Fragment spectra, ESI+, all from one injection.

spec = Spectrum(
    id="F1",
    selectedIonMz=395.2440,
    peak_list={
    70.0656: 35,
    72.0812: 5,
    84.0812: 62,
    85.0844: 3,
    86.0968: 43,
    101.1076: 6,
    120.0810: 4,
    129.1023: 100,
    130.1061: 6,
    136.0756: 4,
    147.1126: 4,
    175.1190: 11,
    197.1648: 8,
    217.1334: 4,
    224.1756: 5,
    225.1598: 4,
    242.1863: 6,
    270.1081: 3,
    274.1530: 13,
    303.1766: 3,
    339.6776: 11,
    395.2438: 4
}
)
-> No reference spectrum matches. Ranked ion formulas (unconfirmed): C23H31N4O2+ 0.44. Fragments with one fitting formula: 129.1023 C6H13N2O+, 101.1076 C5H13N2+, 86.0968 C5H12N+, 84.0812 C5H10N+, 72.0812 C4H10N+, 70.0656 C4H8N+. Commonly read as 86.0968 (leucine or isoleucine immonium), 84.0812 (lysine or pipecolate immonium), 70.0656 (proline immonium), though other structures fit. Elutes at 8.9 min.

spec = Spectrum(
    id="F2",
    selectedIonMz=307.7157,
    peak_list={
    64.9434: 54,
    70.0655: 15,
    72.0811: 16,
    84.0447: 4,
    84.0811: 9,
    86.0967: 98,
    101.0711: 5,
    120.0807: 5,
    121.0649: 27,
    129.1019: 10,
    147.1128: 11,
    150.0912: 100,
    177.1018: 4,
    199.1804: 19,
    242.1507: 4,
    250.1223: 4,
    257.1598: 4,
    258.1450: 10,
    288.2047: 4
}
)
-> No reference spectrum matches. Formula: undetermined. Fragments with one fitting formula: 101.0711 C4H9N2O+, 86.0967 C5H12N+, 84.0811 C5H10N+, 72.0811 C4H10N+, 70.0655 C4H8N+. Commonly read as 86.0967 (leucine or isoleucine immonium), though other structures fit. Elutes at 8.9 min.

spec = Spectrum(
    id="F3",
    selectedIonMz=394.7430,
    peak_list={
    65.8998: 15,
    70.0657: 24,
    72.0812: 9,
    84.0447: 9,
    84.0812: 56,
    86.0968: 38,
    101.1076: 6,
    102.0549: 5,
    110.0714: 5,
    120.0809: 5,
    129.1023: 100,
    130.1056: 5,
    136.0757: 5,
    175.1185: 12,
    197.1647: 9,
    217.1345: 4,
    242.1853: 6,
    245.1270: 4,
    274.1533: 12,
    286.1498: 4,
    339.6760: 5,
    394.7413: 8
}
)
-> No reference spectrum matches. Formula: undetermined. Fragments with one fitting formula: 136.0757 C8H10NO+, 129.1023 C6H13N2O+, 101.1076 C5H13N2+, 86.0968 C5H12N+, 84.0812 C5H10N+, 84.0447 C4H6NO+, 72.0812 C4H10N+, 70.0657 C4H8N+. Commonly read as 86.0968 (leucine or isoleucine immonium), 84.0812 (lysine or pipecolate immonium), 70.0657 (proline immonium), though other structures fit. Elutes at 8.9 min.

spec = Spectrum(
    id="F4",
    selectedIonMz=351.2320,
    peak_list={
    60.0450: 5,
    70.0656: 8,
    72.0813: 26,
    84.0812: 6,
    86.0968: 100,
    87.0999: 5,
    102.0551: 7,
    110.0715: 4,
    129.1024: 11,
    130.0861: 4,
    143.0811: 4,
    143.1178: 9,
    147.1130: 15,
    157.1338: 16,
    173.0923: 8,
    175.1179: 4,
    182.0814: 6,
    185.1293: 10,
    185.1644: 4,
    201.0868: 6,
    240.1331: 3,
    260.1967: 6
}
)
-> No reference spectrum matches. Formula: undetermined. Fragments with one fitting formula: 157.1338 C8H17N2O+, 147.1130 C6H15N2O2+, 129.1024 C6H13N2O+, 102.0551 C4H8NO2+, 86.0968 C5H12N+, 84.0812 C5H10N+, 72.0813 C4H10N+, 70.0656 C4H8N+. Commonly read as 86.0968 (leucine or isoleucine immonium), though other structures fit. Elutes at 9.2 min.

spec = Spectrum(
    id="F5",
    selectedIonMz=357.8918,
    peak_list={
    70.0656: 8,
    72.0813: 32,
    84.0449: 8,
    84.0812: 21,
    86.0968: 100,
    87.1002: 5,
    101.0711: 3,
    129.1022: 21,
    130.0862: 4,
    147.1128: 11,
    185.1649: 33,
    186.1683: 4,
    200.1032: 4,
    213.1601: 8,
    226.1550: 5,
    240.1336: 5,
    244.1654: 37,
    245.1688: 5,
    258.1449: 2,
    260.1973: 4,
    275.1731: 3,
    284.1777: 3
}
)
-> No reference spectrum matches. Formula: undetermined. Fragments with one fitting formula: 147.1128 C6H15N2O2+, 129.1022 C6H13N2O+, 86.0968 C5H12N+, 84.0812 C5H10N+, 84.0449 C4H6NO+, 72.0813 C4H10N+, 70.0656 C4H8N+. Commonly read as 86.0968 (leucine or isoleucine immonium), 84.0812 (lysine or pipecolate immonium), though other structures fit. Elutes at 8.8 min.

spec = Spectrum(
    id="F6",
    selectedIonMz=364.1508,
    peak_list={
    56.9065: 1,
    69.0701: (1, "C5H9+"),
    70.0657: (9, "C4H8N+"),
    72.0813: (5, "C4H10N+"),
    84.0810: (2, "C5H10N+"),
    86.0968: (9, "C5H12N+"),
    110.0715: (1, "C5H8N3+"),
    128.1066: (1, "C7H14NO+"),
    129.1023: (2, "C6H13N2O+"),
    136.0755: (1, "C8H10NO+"),
    140.0706: (18, "C7H10NO2+"),
    143.1178: (2, "C7H15N2O+"),
    152.0564: (2, "C4H10NO5+"),
    175.1190: 2,
    200.0411: 1,
    225.9641: 2,
    242.9840: 1,
    318.1105: 2,
    318.1452: (2, "C16H20N3O4+ (loss of CH2O2)"),
    320.1606: (1, "C16H22N3O4+ (loss of CO2)"),
    336.1193: (10, "C15H18N3O6+ (loss of C2H4)"),
    364.1500: (100, "precursor")
}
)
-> Tentative composition C17H22N3O6+. (p = 0.53). Elutes at 9.1 min.

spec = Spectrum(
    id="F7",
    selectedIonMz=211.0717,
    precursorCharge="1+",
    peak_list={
    52.0188: 2,
    68.0136: (52, "C3H2NO+"),
    80.0135: (35, "C4H2NO+"),
    98.0599: 3,
    100.0394: (7, "C4H6NO2+"),
    112.0395: (100, "C5H6NO2+ (loss of C4H5NO2)"),
    113.0428: 6,
    130.0498: (8, "C5H8NO3+ (loss of C4H3NO)"),
    144.0656: (12, "C6H10NO3+ (loss of C3HNO)"),
    147.0192: 15,
    151.0504: (12, "C7H7N2O2+ (loss of C2H4O2)"),
    179.0451: (96, "C8H7N2O3+ (loss of CH4O)"),
    180.0484: 5,
    197.0553: (18, "C8H9N2O4+ (loss of CH2)"),
    211.0716: (8, "precursor")
}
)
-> [M+H]+ of C9H10N2O4; best candidate, uncertain: dimethyl 2,4-dicyanopentanedioate, COC(=O)C(C#N)CC(C#N)C(=O)OC. (p = 0.60). Elutes at 9.1 min.
Candidates for C9H10N2O4 [M+H]+, with the chance of each: dimethyl 2,4-dicyanopentanedioate, COC(=O)C(C#N)CC(C#N)C(=O)OC: 60%; not listed: 40%

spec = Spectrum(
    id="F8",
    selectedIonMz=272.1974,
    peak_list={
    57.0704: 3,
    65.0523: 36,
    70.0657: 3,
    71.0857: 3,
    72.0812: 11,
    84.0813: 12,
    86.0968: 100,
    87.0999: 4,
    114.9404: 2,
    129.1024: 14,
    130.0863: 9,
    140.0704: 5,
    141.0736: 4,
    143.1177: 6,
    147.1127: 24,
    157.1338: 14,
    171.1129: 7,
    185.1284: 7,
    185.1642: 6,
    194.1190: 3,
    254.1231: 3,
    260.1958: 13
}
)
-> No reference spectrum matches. Formula: undetermined. Fragments with one fitting formula: 171.1129 C8H15N2O2+, 157.1338 C8H17N2O+, 147.1127 C6H15N2O2+, 130.0863 C6H12NO2+, 129.1024 C6H13N2O+, 86.0968 C5H12N+, 84.0813 C5H10N+, 72.0812 C4H10N+. Commonly read as 86.0968 (leucine or isoleucine immonium), though other structures fit. Elutes at 8.9 min.

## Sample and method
Species: Pavona decussata
Instrument: ThermoTM Q-ExactiveTM mass spectrometer
Preparation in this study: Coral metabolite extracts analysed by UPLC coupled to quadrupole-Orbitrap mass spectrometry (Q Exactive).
This injection: material: coral
Project: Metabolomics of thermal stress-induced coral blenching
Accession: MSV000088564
